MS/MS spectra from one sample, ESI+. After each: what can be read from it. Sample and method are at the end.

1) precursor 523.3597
523.360	999	C28H52NaO7+ precursor
211.094	287	C9H16NaO4+
313.273	87	C19H37O3+
267.120	59	C12H20NaO5+
57.070	46	C4H9+
89.060	41
209.078	37	C9H14NaO4+
71.086	35	C5H11+
81.070	29	C6H9+
85.101	29	C6H13+
95.086	25	C7H11+
314.278	23
109.101	22	C8H13+
83.086	21	C6H11+
212.098	21
69.070	17	C5H9+
133.086	16
210.082	15
97.101	15	C7H13+
125.096	14
73.029	13	C3H5O2+
57.034	12	C3H5O+
ID: Best ion formula, uncertain: C28H52NaO7+. Observed at 5.3 min.

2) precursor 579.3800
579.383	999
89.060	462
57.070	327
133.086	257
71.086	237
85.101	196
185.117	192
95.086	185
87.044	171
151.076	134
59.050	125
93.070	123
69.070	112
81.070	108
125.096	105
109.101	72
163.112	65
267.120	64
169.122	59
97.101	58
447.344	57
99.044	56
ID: Small ions: 109.101 C8H13+, 97.101 C7H13+, 95.086 C7H11+, 93.070 C7H9+, 89.060 C4H9O2+, 87.044 C4H7O2+, 85.101 C6H13+, 81.070 C6H9+, 71.086 C5H11+, 69.070 C5H9+, 59.050 C3H7O+, 57.070 C4H9+. Possible markers: 89.060 (polyethylene glycol unit). No formula scored well. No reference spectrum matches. Observed at 5.3 min.

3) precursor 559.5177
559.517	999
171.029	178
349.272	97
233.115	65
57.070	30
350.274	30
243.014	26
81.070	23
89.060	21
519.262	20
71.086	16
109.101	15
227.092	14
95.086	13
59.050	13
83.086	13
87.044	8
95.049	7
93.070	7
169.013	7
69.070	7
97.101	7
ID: The ion is C34H68N2NaO2+. This ion alone may not settle the call. Observed at 5.4 min.

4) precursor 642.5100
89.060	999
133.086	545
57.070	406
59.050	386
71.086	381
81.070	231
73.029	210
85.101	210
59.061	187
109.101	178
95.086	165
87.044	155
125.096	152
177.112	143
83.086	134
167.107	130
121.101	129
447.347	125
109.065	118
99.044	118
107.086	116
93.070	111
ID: Small ions: 109.101 C8H13+, 107.086 C8H11+, 95.086 C7H11+, 93.070 C7H9+, 89.060 C4H9O2+, 87.044 C4H7O2+, 85.101 C6H13+, 83.086 C6H11+, 81.070 C6H9+, 73.029 C3H5O2+, 71.086 C5H11+, 59.061 C2H7N2+, 59.050 C3H7O+, 57.070 C4H9+. Possible markers: 89.060 (polyethylene glycol unit). No formula scored well. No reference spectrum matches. Observed at 5.3 min.

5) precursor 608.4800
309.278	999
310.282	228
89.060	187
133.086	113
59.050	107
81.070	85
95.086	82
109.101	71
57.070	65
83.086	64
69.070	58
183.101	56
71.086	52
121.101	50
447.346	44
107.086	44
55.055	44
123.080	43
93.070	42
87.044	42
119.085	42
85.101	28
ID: Small ions: 109.101 C8H13+, 95.086 C7H11+, 89.060 C4H9O2+, 83.086 C6H11+, 81.070 C6H9+, 71.086 C5H11+, 69.070 C5H9+, 59.050 C3H7O+, 57.070 C4H9+. Possible markers: 89.060 (polyethylene glycol unit). No formula scored well. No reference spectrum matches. Observed at 5.3 min.

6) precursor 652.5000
309.278	999	C20H37O2+
310.282	189
89.060	141
133.086	78
83.086	31
69.070	30
95.086	28
177.112	25
59.050	21
ID: [M+NH4]+ of C34H66O10; a weak lead is CCCCCCCCC=CCCCCCCCC(=O)OCCOCCOCCOCCOCCOCCOCCOCCO or something close to it. Class: Fatty Acyls. Estimated probability 0.59. Observed at 5.3 min.
Ranked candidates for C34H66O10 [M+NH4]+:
CCCCCCCCC=CCCCCCCCC(=O)OCCOCCOCCOCCOCCOCCOCCOCCO: 0.59
not listed: 0.41

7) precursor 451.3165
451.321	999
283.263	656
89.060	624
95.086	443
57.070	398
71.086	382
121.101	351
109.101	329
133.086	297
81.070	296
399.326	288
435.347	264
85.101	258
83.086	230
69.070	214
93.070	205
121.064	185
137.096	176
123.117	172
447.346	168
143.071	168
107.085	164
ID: Small ions: 123.117 C9H15+, 109.101 C8H13+, 107.085 C8H11+, 95.086 C7H11+, 93.070 C7H9+, 89.060 C4H9O2+, 85.101 C6H13+, 83.086 C6H11+, 81.070 C6H9+, 71.086 C5H11+, 69.070 C5H9+, 57.070 C4H9+. Possible markers: 89.060 (polyethylene glycol unit). Formula candidates: C25H43N2O5+ (score 0.34, explains 86%); C23H48O6P+ (score 0.11, explains 86%). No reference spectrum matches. Observed at 5.3 min.

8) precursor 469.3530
95.086	999	C7H11+
81.070	813	C6H9+
83.086	780	C6H11+
109.101	779	C8H13+
57.070	700	C4H9+
97.101	561	C7H13+
69.070	532	C5H9+
71.086	425	C5H11+
93.070	412	C7H9+
107.086	340	C8H11+
135.116	327	C10H15+
327.290	325	C20H39O3+
85.101	320	C6H13+
121.101	312
89.060	301
111.117	300	C8H15+
111.080	294	C7H11O+
133.101	289	C10H13+
97.065	283	C6H9O+
119.085	246	C9H11+
67.055	234	C5H7+
123.117	232	C9H15+
ID: Best ion formula, uncertain: C27H49O6+. A better scan would help confirm this. Estimated probability 0.86. Observed at 5.3 min.

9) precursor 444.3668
95.049	999	C6H7O+
111.080	387	C7H11O+
153.091	339	C9H13O2+
135.080	246	C9H11O+
95.085	216	C7H11+
83.086	135	C6H11+
109.101	124	C8H13+
57.070	117	C4H9+
93.070	114	C7H9+
121.101	99
69.070	99	C5H9+
107.086	95	C8H11+
81.070	88	C6H9+
135.117	77	C10H15+
123.116	73	C9H15+
71.086	72	C5H11+
147.117	72	C11H15+
113.059	65	C6H9O2+
173.096	64	C12H13O+
149.132	59	C11H17+
111.117	55	C8H15+
67.055	39
ID: Best ion formula, uncertain: C25H50NO5+. Estimated probability 0.69. Observed at 5.3 min.

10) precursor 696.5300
309.278	999	C20H37O2+
89.060	265	C4H9O2+
133.086	185	C6H13O3+
310.281	146
81.070	107	C6H9+
95.085	99	C7H11+
57.070	90	C4H9+
101.071	87
59.061	79
59.050	76	C3H7O+
69.070	68	C5H9+
125.096	58
109.101	57	C8H13+
87.044	37
71.086	36
309.314	33
311.293	32
55.055	29
67.055	29
93.070	27
95.049	27
83.086	26
ID: [M+NH4]+ of C36H70O11; a weak lead is CCCCCCCCC=CCCCCCCCC(=O)OCCOCCOCCOCCOCCOCCOCCOCCOCCO or something close to it. Estimated probability 0.62. Observed at 5.3 min.
Ranked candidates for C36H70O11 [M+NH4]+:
CCCCCCCCC=CCCCCCCCC(=O)OCCOCCOCCOCCOCCOCCOCCOCCOCCO: 0.62
not listed: 0.38

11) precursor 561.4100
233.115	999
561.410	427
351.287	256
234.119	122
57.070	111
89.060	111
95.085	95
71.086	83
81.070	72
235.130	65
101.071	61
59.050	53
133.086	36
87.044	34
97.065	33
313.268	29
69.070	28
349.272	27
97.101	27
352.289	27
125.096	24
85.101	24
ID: Small ions: 101.071 C4H9N2O+, 95.085 C7H11+, 89.060 C4H9O2+, 81.070 C6H9+, 71.086 C5H11+, 59.050 C3H7O+, 57.070 C4H9+. Formula candidates: C29H57N2O8+ (score 0.22, explains 88%). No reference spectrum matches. Observed at 5.4 min.

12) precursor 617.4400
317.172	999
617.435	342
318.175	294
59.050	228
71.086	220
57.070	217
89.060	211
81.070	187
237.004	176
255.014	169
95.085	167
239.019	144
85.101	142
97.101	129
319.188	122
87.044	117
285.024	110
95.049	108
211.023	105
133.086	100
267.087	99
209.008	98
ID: Small ions: 97.101 C7H13+, 95.085 C7H11+, 89.060 C4H9O2+, 87.044 C4H7O2+, 85.101 C6H13+, 81.070 C6H9+, 71.086 C5H11+, 59.050 C3H7O+, 57.070 C4H9+. Possible markers: 89.060 (polyethylene glycol unit). No formula scored well. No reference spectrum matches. Observed at 5.3 min.

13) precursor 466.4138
89.060	999
133.086	524
239.149	285	C10H23O6+
57.070	284	C4H9+
71.086	271	C5H11+
85.101	176	C6H13+
449.385	110	C25H53O6+
177.112	103
97.101	65	C7H13+
447.348	62
73.029	61	C3H5O2+
83.086	57	C6H11+
109.101	53	C8H13+
81.070	52	C6H9+
73.065	52	C4H9O+
151.096	47	C6H15O4+
95.085	45	C7H11+
69.070	39
450.387	37
134.089	34
93.070	32
90.063	31
ID: [M+NH4]+ of C25H52O6; a weak lead is CCCCCCCCCCCCCCCOCCOCCOCCOCCOCCO or something close to it. Class: Organooxygen compounds. Estimated probability 0.56. Observed at 5.3 min.
Ranked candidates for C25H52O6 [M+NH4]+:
CCCCCCCCCCCCCCCOCCOCCOCCOCCOCCO: 0.56
not listed: 0.44

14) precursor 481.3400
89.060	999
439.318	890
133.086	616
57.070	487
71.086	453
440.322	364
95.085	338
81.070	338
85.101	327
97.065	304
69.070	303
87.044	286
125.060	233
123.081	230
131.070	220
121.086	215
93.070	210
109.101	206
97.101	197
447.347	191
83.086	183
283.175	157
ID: Small ions: 109.101 C8H13+, 97.101 C7H13+, 95.085 C7H11+, 93.070 C7H9+, 89.060 C4H9O2+, 87.044 C4H7O2+, 85.101 C6H13+, 83.086 C6H11+, 81.070 C6H9+, 71.086 C5H11+, 69.070 C5H9+, 57.070 C4H9+. Possible markers: 89.060 (polyethylene glycol unit). No formula scored well. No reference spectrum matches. Observed at 5.3 min.

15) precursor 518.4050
227.128	999	C12H19O4+
483.368	606	C28H51O6+
245.138	453	C12H21O5+
313.273	448	C19H37O3+
125.096	445
97.101	379	C7H13+
189.112	376	C9H17O4+
484.371	230
57.070	187	C4H9+
83.086	161	C6H11+
95.086	146	C7H11+
71.086	140	C5H11+
171.102	117	C9H15O3+
228.132	115
81.070	111	C6H9+
85.101	103	C6H13+
314.277	95
107.085	94	C8H11+
67.055	78	C5H7+
109.101	78	C8H13+
55.055	74	C4H7+
69.070	71	C5H9+
ID: Best ion formula, uncertain: C28H56NO7+. Observed at 5.4 min.

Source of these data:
Source: Homo sapiens
Instrument: Q Exactive
Study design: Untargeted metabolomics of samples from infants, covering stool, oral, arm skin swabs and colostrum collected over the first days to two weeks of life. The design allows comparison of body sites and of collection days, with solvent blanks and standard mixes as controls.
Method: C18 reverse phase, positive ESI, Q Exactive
Material: arm skin swab
Time: day 1
Extract: ethanol-water (9:1)
